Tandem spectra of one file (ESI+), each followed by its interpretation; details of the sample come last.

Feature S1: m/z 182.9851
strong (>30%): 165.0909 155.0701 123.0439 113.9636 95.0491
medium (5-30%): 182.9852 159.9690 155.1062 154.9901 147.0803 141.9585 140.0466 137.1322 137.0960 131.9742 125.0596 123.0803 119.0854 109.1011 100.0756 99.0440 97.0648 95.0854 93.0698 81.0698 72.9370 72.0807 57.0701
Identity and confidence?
Likely iron adduct ion: FeC5H7N2O2+. This scan alone may not settle the call. (p = 0.86). It comes off at 3.9 min.

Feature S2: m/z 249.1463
strong (>30%): 249.1467 [C13H22NaO3+ (precursor)]
medium (5-30%): 231.1370 123.1166 [C9H15+] 81.0698 [C6H9+] 72.0807 58.0654
weak (<5%): 231.1009 191.1061 189.1271 [C13H17O+ (loss of H5NaO2)] 189.0908 173.0956 171.1167 [C13H15+ (loss of H7NaO3)] 163.1111 [C11H15O+ (loss of C2H7NaO2)] 161.0961 [C11H13O+ (loss of C2H9NaO2)] 159.0804 149.0961 [C10H13O+] 145.1009 [C11H13+] 135.0806 [C9H11O+] 133.1009 [C10H13+] 131.0853 [C10H11+] 121.1011 [C9H13+] 121.0648 [C8H9O+] 109.0648 [C7H9O+] 107.0855 [C8H11+] 105.0696 [C8H9+] 99.0439 [C5H7O2+] 95.0855 [C7H11+] 93.0698 [C7H9+]
Identity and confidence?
Ion formula probably C13H22NaO3+. This ion alone may not settle the call. (p = 0.86). It comes off at 4.0 min.

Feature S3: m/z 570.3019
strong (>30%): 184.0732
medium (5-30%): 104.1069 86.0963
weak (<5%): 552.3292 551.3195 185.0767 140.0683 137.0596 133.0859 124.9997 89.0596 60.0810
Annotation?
Small ions: 104.1069 C5H14NO+, 86.0963 C5H12N+. Ranked ion formulas (unconfirmed): C30H45NNaO8+, score 0.08. It comes off at 4.0 min.

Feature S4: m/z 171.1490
strong (>30%): 171.1490 [C9H19N2O+ (precursor)] 148.0183 89.0708 [C3H9N2O+ (loss of C6H10)] 72.0443 [C3H6NO+ (loss of C6H13N)]
medium (5-30%): 153.0909 148.9768 139.0388 130.9663 130.0497 130.0078 125.0960 [C8H13O+ (loss of CH6N2)] 120.0234 107.0854 [C8H11+ (loss of CH8N2O)] 97.0075 93.0697 [C7H9+ (loss of C2H10N2O)] 84.0443 [C4H6NO+ (loss of C5H13N)] 83.0854 [C6H11+ (loss of C3H8N2O)] 55.0545 [C4H7+]
weak (<5%): 135.0803 125.9607 111.0803 [C7H11O+ (loss of C2H8N2)] 111.0439 109.1011 [C8H13+ (loss of CH6N2O)] 100.1120 [C6H14N+ (loss of C3H5NO)] 97.0644 [C6H9O+ (loss of C3H10N2)] 79.0543 [C6H7+ (loss of C3H12N2O)] 71.0491 [C4H7O+] 69.0699 [C5H9+]
What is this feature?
Tentatively 3-Cyclohexyl-1,1-dimethylurea, CN(C)C(=O)NC1CCCCC1 or a related isomer (C9H18N2O, [M+H]+). (p = 0.56). It comes off at 4.0 min.
Candidates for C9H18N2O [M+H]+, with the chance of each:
  3-Cyclohexyl-1,1-dimethylurea, CN(C)C(=O)NC1CCCCC1: 0.47
  none of these: 0.53

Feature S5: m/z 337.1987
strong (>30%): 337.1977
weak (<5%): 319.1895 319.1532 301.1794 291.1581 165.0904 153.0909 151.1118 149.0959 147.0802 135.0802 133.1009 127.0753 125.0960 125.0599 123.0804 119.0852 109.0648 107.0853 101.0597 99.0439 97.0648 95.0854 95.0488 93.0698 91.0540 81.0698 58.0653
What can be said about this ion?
Small ions: 153.0909 C9H13O2+, 151.1118 C10H15O+, 149.0959 C10H13O+, 135.0802 C9H11O+, 133.1009 C10H13+, 127.0753 C7H11O2+, 125.0960 C8H13O+, 125.0599 C7H9O2+, 123.0804 C8H11O+, 119.0852 C9H11+, 109.0648 C7H9O+, 107.0853 C8H11+, 101.0597 C5H9O2+, 99.0439 C5H7O2+, 97.0648 C6H9O+, 95.0854 C7H11+, 95.0488 C6H7O+, 93.0698 C7H9+, 91.0540 C7H7+, 81.0698 C6H9+, 58.0653 C3H8N+. Possible markers: 91.0540 (benzyl or tropylium). It comes off at 4.0 min.

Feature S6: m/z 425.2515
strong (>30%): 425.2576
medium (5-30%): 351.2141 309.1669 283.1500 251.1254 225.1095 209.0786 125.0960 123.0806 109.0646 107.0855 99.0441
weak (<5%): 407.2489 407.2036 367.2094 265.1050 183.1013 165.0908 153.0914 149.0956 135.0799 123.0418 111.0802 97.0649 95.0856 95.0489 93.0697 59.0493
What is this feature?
Small ions: 153.0914 C9H13O2+, 149.0956 C10H13O+, 135.0799 C9H11O+, 125.0960 C8H13O+, 123.0806 C8H11O+, 111.0802 C7H11O+, 109.0646 C7H9O+, 107.0855 C8H11+, 99.0441 C5H7O2+, 97.0649 C6H9O+, 95.0856 C7H11+, 95.0489 C6H7O+, 93.0697 C7H9+, 59.0493 C3H7O+. It comes off at 4.0 min.

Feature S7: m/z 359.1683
strong (>30%): 341.1350 313.1434 313.1065 227.1274 [C12H19O4+] 189.1121 [C9H17O4+] 125.0960 [C8H13O+] 115.0389 [C5H7O3+] 99.0441 [C5H7O2+] 97.1012 [C7H13+] 87.0440 [C4H7O2+]
medium (5-30%): 331.1534 327.1215 245.1377 [C12H21O5+] 181.0496 [C9H9O4+] 171.1015 [C9H15O3+] 163.0750 [C10H11O2+] 153.0909 [C9H13O2+] 143.1067 [C8H15O2+] 135.0803 [C9H11O+] 123.0803 [C8H11O+] 109.0647 [C7H9O+] 107.0856 [C8H11+] 95.0855 [C7H11+] 83.0855 [C6H11+] 83.0492 [C5H7O+] 81.0699 [C6H9+] 59.0494 [C3H7O+] 55.0545 [C4H7+]
Identity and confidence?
Ion formula probably C17H27O8+. It comes off at 4.0 min.

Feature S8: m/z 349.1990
strong (>30%): 349.1986 [C18H30NaO5+ (precursor)]
weak (<5%): 331.1894 313.1795 305.1730 [C16H26NaO4+ (loss of C2H4O)] 291.1570 [C15H24NaO4+ (loss of C3H6O)] 251.1255 [C12H20NaO4+ (loss of C6H10O)] 249.1093 [C12H18NaO4+] 183.1017 [C10H15O3+] 177.0546 [C10H9O3+] 167.0704 [C9H11O3+] 165.0905 [C10H13O2+] 149.0959 [C10H13O+] 135.0804 [C9H11O+] 125.0960 [C8H13O+] 125.0596 [C7H9O2+] 123.0801 [C8H11O+] 121.1010 [C9H13+] 119.0855 [C9H11+] 109.0649 [C7H9O+] 107.0855 [C8H11+] 107.0490 [C7H7O+] 101.0595 [C5H9O2+] 99.0441 [C5H7O2+] 95.0855 [C7H11+] 95.0493 [C6H7O+] 93.0697 [C7H9+] 85.0647 [C5H9O+] 81.0698 [C6H9+]
Best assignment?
Ion formula probably C18H30NaO5+. This scan alone may not settle the call. (p = 0.80). It comes off at 4.0 min.

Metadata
Source given for the study: built environment
Mass spectrometer: Q Exactive
Study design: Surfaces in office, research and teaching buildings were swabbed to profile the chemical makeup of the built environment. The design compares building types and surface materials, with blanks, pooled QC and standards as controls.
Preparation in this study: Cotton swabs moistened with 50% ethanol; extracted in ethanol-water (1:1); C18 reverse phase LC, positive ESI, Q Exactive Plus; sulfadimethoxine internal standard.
This injection: surface location: microwave_table; setting: research building; extract: 50% ethanol; material: plastic surface swab; method: C18 positive ESI Q Exactive Plus
Data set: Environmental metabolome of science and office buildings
